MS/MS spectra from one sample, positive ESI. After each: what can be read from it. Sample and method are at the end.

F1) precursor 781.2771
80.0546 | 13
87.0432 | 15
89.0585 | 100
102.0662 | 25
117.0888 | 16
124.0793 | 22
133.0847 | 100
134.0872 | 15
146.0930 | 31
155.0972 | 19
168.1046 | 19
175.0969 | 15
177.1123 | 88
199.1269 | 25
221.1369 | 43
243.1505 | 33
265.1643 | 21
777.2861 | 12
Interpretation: Fragments with one fitting formula: 89.0585 C4H9O2+, 87.0432 C4H7O2+. No confident formula. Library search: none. RT 4.6 min.

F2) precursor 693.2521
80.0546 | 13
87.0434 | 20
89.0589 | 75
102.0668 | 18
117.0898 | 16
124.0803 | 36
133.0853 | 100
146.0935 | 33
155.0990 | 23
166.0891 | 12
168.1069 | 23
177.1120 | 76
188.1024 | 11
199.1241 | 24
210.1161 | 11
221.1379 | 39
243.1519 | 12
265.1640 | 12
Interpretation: Fragments with one fitting formula: 89.0589 C4H9O2+, 87.0434 C4H7O2+. No confident formula. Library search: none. RT 4.6 min.

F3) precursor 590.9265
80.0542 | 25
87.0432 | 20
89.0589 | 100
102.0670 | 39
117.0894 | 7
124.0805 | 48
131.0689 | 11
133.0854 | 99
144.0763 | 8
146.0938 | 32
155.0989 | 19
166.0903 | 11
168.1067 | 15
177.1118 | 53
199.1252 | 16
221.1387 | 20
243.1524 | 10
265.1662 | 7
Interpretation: Fragments with one fitting formula: 89.0589 C4H9O2+, 87.0432 C4H7O2+. No confident formula. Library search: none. RT 4.6 min.

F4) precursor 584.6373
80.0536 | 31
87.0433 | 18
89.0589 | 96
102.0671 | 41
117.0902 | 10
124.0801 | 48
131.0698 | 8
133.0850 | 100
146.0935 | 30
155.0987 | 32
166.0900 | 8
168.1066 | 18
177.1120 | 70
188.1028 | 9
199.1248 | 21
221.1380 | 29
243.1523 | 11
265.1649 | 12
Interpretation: Fragments with one fitting formula: 89.0589 C4H9O2+, 87.0433 C4H7O2+. No confident formula. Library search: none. RT 4.6 min.

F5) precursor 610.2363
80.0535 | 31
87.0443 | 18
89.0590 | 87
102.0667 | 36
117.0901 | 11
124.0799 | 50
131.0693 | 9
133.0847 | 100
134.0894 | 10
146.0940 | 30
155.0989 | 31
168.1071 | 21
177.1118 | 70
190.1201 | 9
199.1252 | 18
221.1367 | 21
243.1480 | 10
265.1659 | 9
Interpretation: Fragments with one fitting formula: 89.0590 C4H9O2+, 87.0443 C4H7O2+. No confident formula. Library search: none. RT 4.6 min.

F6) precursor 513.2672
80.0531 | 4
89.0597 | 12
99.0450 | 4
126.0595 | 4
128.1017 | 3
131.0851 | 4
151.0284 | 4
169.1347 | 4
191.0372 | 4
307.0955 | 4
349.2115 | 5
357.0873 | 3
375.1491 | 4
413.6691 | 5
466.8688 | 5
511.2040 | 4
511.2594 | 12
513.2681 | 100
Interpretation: Fragments with one fitting formula: 131.0851 C10H11+, 89.0597 C4H9O2+. No confident formula. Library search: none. RT 4.8 min.

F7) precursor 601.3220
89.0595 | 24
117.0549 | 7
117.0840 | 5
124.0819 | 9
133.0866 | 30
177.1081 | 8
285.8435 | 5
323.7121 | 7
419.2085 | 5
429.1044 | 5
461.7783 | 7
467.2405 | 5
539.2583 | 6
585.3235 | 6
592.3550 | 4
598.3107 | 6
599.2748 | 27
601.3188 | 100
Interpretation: Best ion formula, uncertain: C30H49O12+. RT 4.8 min.

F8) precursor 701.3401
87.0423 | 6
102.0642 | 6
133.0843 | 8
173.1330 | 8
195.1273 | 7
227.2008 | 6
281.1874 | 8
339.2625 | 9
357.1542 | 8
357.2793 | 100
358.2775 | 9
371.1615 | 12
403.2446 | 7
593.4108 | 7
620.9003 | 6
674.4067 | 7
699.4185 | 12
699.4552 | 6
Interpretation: Fragments with one fitting formula: 173.1330 C13H17+. No confident formula. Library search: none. RT 5.4 min.

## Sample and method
Organism: Homo sapiens
MS platform: maXis
Study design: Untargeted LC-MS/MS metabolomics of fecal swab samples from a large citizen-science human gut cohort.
Material: feces
Extract: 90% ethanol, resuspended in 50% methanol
Clinical group: healthy
Project: AmericanGut3K dataset
